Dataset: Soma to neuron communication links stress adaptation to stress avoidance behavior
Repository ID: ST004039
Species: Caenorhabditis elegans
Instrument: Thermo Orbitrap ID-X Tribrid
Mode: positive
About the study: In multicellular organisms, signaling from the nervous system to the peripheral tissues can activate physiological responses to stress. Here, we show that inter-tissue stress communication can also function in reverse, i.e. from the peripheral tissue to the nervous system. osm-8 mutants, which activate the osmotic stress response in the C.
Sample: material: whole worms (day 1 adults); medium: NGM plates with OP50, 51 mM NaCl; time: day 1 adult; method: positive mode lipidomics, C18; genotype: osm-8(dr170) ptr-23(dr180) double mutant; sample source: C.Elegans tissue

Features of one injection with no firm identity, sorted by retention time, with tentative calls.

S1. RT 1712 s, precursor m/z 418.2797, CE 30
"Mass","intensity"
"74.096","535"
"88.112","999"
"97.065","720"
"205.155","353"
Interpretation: Best ion formula, uncertain: C21H40NO7+. This scan alone may not settle the call. Estimated probability 0.88. The spectrum may be mixed.
Peaks: 74.096 C4H12N+ | 88.112 C5H14N+ | 97.065 C6H9O+

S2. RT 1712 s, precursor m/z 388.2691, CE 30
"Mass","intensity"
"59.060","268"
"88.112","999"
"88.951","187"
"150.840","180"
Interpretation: Best ion formula, uncertain: C20H38NO6+. This scan alone may not settle the call. Estimated probability 0.88. The spectrum may be mixed.
Peaks: 88.112 C5H14N+

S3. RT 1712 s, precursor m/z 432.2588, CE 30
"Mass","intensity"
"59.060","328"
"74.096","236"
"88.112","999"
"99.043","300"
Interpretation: Best ion formula, uncertain: C21H38NO8+. This scan alone may not settle the call. Estimated probability 0.83. The spectrum may be mixed.
Peaks: 74.096 C4H12N+ | 88.112 C5H14N+ | 99.043 C5H7O2+

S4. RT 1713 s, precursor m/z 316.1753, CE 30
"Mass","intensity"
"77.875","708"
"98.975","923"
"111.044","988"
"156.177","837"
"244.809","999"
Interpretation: Best ion formula, uncertain: C15H26NO6+. This scan alone may not settle the call. Some main peaks are unassigned, so the spectrum may be mixed. The spectrum may be mixed.

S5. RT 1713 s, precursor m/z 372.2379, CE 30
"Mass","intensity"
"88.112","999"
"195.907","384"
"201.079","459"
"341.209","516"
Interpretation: Best ion formula, uncertain: C19H34NO6+. This scan alone may not settle the call. The spectrum may be mixed.

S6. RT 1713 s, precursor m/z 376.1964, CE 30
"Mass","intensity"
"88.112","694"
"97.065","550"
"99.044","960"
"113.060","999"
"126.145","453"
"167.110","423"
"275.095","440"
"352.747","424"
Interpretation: Best ion formula, uncertain: C17H30NO8+. Estimated probability 0.57. The spectrum may be mixed.
Peaks: 88.112 C5H14N+ | 97.065 C6H9O+ | 99.044 C5H7O2+ | 113.060 C6H9O2+

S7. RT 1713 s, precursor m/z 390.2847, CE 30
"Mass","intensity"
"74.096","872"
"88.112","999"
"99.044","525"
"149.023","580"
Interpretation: Best ion formula, uncertain: C20H40NO6+. This scan alone may not settle the call. Estimated probability 0.87. The spectrum may be mixed.
Peaks: 74.096 C4H12N+ | 88.112 C5H14N+ | 99.044 C5H7O2+ | 149.023 C8H5O3+

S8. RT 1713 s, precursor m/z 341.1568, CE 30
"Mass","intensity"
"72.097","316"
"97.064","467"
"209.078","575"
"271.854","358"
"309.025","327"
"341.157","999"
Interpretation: Best ion formula, uncertain: C15H26NaO7+. Another ion of the same compound would help confirm this. Estimated probability 0.76. The spectrum may be mixed.
Peaks: 97.064 C6H9O+ | 209.078 C9H14NaO4+ | 341.157 C15H26NaO7+ (precursor)

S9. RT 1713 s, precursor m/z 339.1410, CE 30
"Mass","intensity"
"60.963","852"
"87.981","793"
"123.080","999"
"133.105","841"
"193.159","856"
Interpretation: Ion formula C15H24NaO7+; adduct and structure open. Another ion of the same compound would help confirm this. Some main peaks are unassigned, so the spectrum may be mixed. The spectrum may be mixed.

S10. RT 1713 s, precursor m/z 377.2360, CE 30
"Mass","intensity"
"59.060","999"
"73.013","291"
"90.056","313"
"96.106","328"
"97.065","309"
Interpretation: Best ion formula, uncertain: C18H34NO7+. The selected precursor is its M+1 isotope peak. The spectrum may be mixed.

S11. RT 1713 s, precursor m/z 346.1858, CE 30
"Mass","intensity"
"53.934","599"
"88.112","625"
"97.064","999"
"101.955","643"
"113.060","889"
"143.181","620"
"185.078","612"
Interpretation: Best ion formula, uncertain: C16H28NO7+. This scan alone may not settle the call. Estimated probability 0.86. The spectrum may be mixed.
Peaks: 88.112 C5H14N+ | 97.064 C6H9O+ | 113.060 C6H9O2+

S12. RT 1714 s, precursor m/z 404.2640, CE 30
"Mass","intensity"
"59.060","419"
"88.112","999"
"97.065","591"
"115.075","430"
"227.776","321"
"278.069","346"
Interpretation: Best ion formula, uncertain: C20H38NO7+. This scan alone may not settle the call. Estimated probability 0.84.
Peaks: 88.112 C5H14N+ | 97.065 C6H9O+ | 115.075 C6H11O2+

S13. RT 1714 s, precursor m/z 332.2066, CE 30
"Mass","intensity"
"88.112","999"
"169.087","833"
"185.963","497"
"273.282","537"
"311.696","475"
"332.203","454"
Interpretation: Best ion formula, uncertain: C16H30NO6+. This scan alone may not settle the call. Estimated probability 0.88.
Peaks: 88.112 C5H14N+ | 169.087 C12H11N+• | 332.203 C16H30NO6+ (precursor)

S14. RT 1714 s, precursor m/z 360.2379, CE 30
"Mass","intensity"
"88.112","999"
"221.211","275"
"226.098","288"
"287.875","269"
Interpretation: Best ion formula, uncertain: C18H34NO6+. This scan alone may not settle the call. Estimated probability 0.90. The spectrum may be mixed.
Peaks: 88.112 C5H14N+

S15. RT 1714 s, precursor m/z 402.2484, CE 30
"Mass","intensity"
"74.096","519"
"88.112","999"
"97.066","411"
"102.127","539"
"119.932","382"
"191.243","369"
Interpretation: Best ion formula, uncertain: C20H36NO7+. This scan alone may not settle the call. Estimated probability 0.74. The spectrum may be mixed.
Peaks: 74.096 C4H12N+ | 88.112 C5H14N+ | 102.127 C6H16N+

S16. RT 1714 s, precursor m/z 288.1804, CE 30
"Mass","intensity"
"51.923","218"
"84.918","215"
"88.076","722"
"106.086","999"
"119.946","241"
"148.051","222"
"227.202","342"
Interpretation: Ion formula C14H26NO5+; adduct and structure open. This scan alone may not settle the call. Estimated probability 0.96.
Peaks: 88.076 C4H10NO+ | 106.086 C4H12NO2+ | 148.051 C9H8O2+•

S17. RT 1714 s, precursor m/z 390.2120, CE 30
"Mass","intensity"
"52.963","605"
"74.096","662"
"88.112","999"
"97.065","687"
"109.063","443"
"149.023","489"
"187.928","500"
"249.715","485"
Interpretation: Best ion formula, uncertain: C18H32NO8+. This scan alone may not settle the call. Estimated probability 0.80. The spectrum may be mixed.
Peaks: 97.065 C6H9O+ | 149.023 C8H5O3+

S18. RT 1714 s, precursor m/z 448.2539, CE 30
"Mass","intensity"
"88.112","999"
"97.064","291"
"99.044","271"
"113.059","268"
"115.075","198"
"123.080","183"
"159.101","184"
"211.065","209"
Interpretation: Fragments with one fitting formula: 159.101 C8H15O3+, 123.080 C8H11O+, 115.075 C6H11O2+, 113.059 C6H9O2+, 99.044 C5H7O2+, 97.064 C6H9O+, 88.112 C5H14N+. The spectrum may be mixed.

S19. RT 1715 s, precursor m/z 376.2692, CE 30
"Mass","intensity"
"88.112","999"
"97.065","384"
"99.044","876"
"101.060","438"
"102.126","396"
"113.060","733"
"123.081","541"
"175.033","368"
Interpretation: Best ion formula, uncertain: C19H38NO6+. This scan alone may not settle the call. Estimated probability 0.72. The spectrum may be mixed.
Peaks: 88.112 C5H14N+ | 97.065 C6H9O+ | 99.044 C5H7O2+ | 101.060 C5H9O2+ | 113.060 C6H9O2+ | 123.081 C8H11O+

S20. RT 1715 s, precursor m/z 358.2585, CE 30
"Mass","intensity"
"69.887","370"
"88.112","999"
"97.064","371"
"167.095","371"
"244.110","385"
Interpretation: Best ion formula, uncertain: C19H36NO5+. This scan alone may not settle the call. Estimated probability 0.87. The spectrum may be mixed.
Peaks: 88.112 C5H14N+ | 97.064 C6H9O+ | 167.095 C9H13NO2+•

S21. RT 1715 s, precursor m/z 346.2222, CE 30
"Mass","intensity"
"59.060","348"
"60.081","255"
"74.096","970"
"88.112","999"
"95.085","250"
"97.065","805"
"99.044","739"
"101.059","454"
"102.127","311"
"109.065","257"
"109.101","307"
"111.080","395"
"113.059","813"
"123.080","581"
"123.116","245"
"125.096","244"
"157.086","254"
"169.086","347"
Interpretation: Best ion formula, uncertain: C17H32NO6+. This scan alone may not settle the call. Estimated probability 0.88.
Peaks: 60.081 C3H10N+ | 74.096 C4H12N+ | 88.112 C5H14N+ | 95.085 C7H11+ | 97.065 C6H9O+ | 99.044 C5H7O2+ | 101.059 C5H9O2+ | 102.127 C6H16N+ | 109.065 C7H9O+ | 109.101 C8H13+ | 111.080 C7H11O+ | 113.059 C6H9O2+ | 123.080 C8H11O+ | 123.116 C9H15+ | 125.096 C8H13O+ | 157.086 C8H13O3+ | 169.086 C9H13O3+

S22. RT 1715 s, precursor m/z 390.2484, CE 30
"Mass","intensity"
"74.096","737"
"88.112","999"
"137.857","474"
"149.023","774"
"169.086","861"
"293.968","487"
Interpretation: Best ion formula, uncertain: C19H36NO7+. This scan alone may not settle the call. Estimated probability 0.87.
Peaks: 74.096 C4H12N+ | 88.112 C5H14N+ | 149.023 C8H5O3+ | 169.086 C9H13O3+

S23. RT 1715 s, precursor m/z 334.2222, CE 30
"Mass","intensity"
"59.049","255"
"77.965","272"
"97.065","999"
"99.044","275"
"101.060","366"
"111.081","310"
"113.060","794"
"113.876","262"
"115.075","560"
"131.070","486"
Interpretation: Ion C16H32NO6+, likely [M+NH4]+ of C16H28O6; structure open. Estimated probability 0.74. The spectrum may be mixed.
Peaks: 59.049 C3H7O+ | 97.065 C6H9O+ | 99.044 C5H7O2+ | 101.060 C5H9O2+ | 111.081 C7H11O+ | 113.060 C6H9O2+ | 115.075 C6H11O2+ | 131.070 C6H11O3+

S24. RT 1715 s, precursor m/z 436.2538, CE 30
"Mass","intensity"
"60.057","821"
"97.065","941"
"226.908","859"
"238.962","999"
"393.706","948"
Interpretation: Best ion formula, uncertain: C20H38NO9+. Another ion of the same compound would help confirm this. Some main peaks are unassigned, so the spectrum may be mixed.

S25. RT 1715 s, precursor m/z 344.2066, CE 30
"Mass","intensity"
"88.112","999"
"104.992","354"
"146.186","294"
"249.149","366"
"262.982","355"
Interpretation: Best ion formula, uncertain: C17H30NO6+. This scan alone may not settle the call. The spectrum may be mixed.
